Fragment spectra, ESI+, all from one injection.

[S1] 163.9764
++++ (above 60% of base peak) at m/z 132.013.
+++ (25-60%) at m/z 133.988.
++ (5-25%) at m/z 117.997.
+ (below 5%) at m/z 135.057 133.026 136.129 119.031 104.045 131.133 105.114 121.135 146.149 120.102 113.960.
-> Reads as inorganic or metal-containing ion. A better scan would help confirm this. Confidence 0.77. It comes off at 16.7 min.

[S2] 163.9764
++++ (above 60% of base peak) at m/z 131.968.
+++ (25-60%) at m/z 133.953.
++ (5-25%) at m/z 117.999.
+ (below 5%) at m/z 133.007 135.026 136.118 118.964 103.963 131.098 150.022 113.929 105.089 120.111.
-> Reads as inorganic or metal-containing ion. A better scan would help confirm this. Confidence 0.54. It comes off at 16.7 min.

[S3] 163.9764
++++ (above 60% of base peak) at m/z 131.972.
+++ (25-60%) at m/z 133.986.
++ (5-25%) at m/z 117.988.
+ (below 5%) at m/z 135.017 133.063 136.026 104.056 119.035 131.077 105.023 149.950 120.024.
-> Reads as inorganic or metal-containing ion. A better scan would help confirm this. Confidence 0.69. It comes off at 16.8 min.

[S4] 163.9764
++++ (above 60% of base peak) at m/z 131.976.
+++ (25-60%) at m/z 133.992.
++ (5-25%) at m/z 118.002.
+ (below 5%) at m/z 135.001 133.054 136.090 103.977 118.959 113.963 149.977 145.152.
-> Reads as inorganic or metal-containing ion. A better scan would help confirm this. Confidence 0.60. It comes off at 16.8 min.

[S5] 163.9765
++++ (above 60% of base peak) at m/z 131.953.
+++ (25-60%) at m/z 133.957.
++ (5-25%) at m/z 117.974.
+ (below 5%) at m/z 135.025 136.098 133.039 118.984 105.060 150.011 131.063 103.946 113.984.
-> Reads as inorganic or metal-containing ion. A better scan would help confirm this. Confidence 0.64. It comes off at 16.8 min.

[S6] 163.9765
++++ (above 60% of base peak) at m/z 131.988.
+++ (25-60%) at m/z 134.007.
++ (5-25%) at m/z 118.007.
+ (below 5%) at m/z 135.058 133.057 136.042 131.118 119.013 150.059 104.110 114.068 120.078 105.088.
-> Probably not a sample metabolite as such: nickel adduct ion, NiC7H6O+. A better scan would help confirm this. Confidence 0.57. It comes off at 16.8 min.

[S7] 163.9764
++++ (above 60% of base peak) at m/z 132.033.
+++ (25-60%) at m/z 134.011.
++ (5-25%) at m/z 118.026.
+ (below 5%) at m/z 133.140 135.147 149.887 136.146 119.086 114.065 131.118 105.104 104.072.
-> Reads as inorganic or metal-containing ion. A better scan would help confirm this. Confidence 0.69. It comes off at 16.8 min.

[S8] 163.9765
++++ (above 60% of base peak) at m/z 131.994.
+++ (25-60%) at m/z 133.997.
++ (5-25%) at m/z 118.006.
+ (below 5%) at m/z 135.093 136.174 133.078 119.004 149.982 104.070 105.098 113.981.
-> Reads as inorganic or metal-containing ion. A better scan would help confirm this. Confidence 0.71. It comes off at 16.8 min.

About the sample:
Source: Homo sapiens
Mass spectrometer: LTQ Orbitrap Velos (Thermo Scientific)
Material: maternal plasma
Title: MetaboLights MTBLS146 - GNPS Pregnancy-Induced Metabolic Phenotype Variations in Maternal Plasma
Keywords: Homo sapiens
